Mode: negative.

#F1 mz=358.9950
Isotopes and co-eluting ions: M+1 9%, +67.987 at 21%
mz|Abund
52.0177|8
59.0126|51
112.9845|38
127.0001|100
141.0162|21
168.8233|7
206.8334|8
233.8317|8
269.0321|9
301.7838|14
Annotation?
Likely salt cluster ion: C8H9O8F3Na3-. Estimated probability 0.96. Observed at 671 s. Collision energy 40.

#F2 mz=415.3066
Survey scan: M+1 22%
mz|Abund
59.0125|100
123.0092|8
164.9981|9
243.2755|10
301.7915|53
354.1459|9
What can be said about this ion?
Best ion formula, uncertain: C23H43O6-. This scan alone may not settle the call. Observed at 695 s. Collision energy 40.

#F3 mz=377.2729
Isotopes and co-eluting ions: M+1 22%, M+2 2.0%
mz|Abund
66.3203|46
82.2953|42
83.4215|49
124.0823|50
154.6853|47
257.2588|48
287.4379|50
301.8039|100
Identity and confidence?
Best ion formula, uncertain: C20H41O4S-. This ion alone may not settle the call. Some main peaks are unassigned, so the spectrum may be mixed. Observed at 711 s. Collision energy 40.

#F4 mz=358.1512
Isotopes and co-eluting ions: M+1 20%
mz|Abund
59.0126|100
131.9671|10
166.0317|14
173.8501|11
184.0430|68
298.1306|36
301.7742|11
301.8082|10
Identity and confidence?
Likely metal adduct ion. Estimated probability 0.59. Observed at 672 s. Collision energy 40.

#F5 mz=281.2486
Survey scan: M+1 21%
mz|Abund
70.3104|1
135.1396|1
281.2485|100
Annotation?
Best ion formula, uncertain: C18H33O2-. This scan alone may not settle the call. Observed at 686 s. Collision energy 40.

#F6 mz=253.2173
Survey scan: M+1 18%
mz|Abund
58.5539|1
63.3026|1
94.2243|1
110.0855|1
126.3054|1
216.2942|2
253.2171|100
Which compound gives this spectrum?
Best ion formula, uncertain: C16H29O2-. This scan alone may not settle the call. Observed at 685 s. Collision energy 40.

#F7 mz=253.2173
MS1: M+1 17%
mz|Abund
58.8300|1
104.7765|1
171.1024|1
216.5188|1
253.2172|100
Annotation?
Best ion formula, uncertain: C16H29O2-. This scan alone may not settle the call. Observed at 681 s. Collision energy 40.

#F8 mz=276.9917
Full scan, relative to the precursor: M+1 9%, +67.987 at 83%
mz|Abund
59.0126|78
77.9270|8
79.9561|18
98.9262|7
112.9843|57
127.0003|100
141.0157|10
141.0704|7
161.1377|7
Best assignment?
Likely magnesium adduct ion: MgC15H6O2Cl-. Estimated probability 0.59. Observed at 672 s. Collision energy 40.

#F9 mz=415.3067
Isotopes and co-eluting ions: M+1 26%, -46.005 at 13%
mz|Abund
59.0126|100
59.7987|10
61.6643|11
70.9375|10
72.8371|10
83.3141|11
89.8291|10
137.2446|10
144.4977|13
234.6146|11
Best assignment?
Best ion formula, uncertain: C23H43O6-. This scan alone may not settle the call. Observed at 671 s. Collision energy 40.

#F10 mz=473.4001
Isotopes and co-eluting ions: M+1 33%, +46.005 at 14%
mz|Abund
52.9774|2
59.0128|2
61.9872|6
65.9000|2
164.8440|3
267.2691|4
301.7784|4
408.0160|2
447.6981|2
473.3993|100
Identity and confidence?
Best ion formula, uncertain: C31H53O3-. This scan alone may not settle the call. Observed at 685 s. Collision energy 40.

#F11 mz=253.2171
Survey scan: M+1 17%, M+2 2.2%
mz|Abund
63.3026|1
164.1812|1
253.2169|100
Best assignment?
Best ion formula, uncertain: C16H29O2-. This scan alone may not settle the call. Observed at 698 s. Collision energy 40.

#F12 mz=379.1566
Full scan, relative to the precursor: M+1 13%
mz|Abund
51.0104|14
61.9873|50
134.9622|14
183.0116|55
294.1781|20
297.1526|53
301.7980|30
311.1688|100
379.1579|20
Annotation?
Best ion formula, uncertain: C18H28NaO5S-. Class: Benzene and substituted derivatives. This ion alone may not settle the call. Estimated probability 0.89. Observed at 697 s. Collision energy 40.
Peaks:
  183.0116 C8H7O3S-
  297.1526 C16H25O3S- (C2H3NaO2 lost)
  311.1688 C17H27O3S- (CHNaO2 lost)
  379.1579 precursor

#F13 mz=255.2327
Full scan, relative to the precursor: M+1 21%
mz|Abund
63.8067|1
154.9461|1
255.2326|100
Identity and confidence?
Best ion formula, uncertain: C16H31O2-. This scan alone may not settle the call. Observed at 693 s. Collision energy 40.

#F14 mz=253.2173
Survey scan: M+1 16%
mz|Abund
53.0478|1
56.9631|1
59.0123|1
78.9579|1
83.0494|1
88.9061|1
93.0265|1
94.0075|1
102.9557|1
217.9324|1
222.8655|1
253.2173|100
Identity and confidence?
Ion formula C16H29O2-; adduct and structure open. This scan alone may not settle the call. Observed at 677 s. Collision energy 40.

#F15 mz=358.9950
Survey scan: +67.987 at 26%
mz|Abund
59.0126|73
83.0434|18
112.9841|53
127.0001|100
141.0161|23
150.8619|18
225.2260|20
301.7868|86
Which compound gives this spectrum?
Likely salt cluster ion: C8H9O8F3Na3-. Estimated probability 0.96. Observed at 694 s. Collision energy 40.

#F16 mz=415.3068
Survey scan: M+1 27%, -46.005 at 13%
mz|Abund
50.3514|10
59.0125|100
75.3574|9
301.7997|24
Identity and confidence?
Best ion formula, uncertain: C23H43O6-. This scan alone may not settle the call. Observed at 681 s. Collision energy 40.

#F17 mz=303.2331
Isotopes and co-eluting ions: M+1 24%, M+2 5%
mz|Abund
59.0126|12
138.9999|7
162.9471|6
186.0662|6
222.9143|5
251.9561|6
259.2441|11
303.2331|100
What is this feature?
Best ion formula, uncertain: C20H31O2-. Observed at 706 s. Collision energy 40.

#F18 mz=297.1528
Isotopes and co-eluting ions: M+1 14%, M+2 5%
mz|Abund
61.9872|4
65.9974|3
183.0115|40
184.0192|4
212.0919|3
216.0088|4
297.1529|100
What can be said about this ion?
Likely metal adduct ion. Estimated probability 0.59. Observed at 677 s. Collision energy 40.

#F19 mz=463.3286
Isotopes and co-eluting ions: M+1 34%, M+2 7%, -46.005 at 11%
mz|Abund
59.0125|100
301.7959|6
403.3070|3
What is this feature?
Best ion formula, uncertain: C24H47O8-. Observed at 671 s. Collision energy 40.

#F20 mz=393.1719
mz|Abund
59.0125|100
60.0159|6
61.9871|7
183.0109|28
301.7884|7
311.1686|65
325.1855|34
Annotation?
Best ion formula, uncertain: C19H30NaO5S-. This ion alone may not settle the call. The spectrum may be mixed. Observed at 709 s. Collision energy 40.

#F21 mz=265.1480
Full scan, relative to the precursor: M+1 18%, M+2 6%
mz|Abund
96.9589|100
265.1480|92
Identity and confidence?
Ion formula C12H25O4S-; adduct and structure open. This scan alone may not settle the call. Observed at 679 s. Collision energy 40.

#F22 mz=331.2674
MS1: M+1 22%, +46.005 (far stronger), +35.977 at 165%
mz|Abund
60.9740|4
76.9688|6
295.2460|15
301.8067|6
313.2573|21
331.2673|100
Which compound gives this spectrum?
Best ion formula, uncertain: C19H39O2S-. This scan alone may not settle the call. Estimated probability 0.71. Observed at 712 s. Collision energy 40.
Peaks:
  295.2460 C19H35S- (2 H2O lost)
  313.2573 C19H37OS- (H2O lost)
  331.2673 precursor

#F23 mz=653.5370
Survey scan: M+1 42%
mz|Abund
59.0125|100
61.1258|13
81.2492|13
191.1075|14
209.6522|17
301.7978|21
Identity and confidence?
Best ion formula, uncertain: C39H73O7-. This scan alone may not settle the call. Observed at 704 s. Collision energy 40.

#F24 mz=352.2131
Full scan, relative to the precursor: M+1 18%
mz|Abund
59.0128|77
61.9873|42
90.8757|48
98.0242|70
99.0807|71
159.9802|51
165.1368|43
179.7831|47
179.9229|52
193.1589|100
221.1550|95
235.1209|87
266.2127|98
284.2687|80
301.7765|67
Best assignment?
Best ion formula, uncertain: C19H30NO5-. This scan alone may not settle the call. Estimated probability 0.88. Observed at 673 s. Collision energy 40.
Peaks:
  98.0242 C4H4NO2-
  99.0807 C6H11O-
  193.1589 C13H21O-
  221.1550 C14H21O2-
  235.1209 C13H17NO3-•
  266.2127 C16H28NO2- (C3H2O3 lost)

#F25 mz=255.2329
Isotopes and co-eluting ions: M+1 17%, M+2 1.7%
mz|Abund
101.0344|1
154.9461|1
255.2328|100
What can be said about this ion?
Best ion formula, uncertain: C16H31O2-. This scan alone may not settle the call. Observed at 672 s. Collision energy 40.

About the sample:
Sample origin: Homo sapiens; Rickettsia parkeri
MS platform: Thermo Q Exactive HF hybrid Orbitrap
Study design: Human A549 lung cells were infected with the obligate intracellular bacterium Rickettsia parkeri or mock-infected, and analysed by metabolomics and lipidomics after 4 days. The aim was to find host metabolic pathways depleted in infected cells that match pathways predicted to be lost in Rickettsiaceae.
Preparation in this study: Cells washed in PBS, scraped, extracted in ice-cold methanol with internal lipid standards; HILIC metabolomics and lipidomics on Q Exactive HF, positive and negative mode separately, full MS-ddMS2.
Time: 4 days
Material: A549 cells
Strain: A549
Treatment: Rickettsia parkeri infection
Project: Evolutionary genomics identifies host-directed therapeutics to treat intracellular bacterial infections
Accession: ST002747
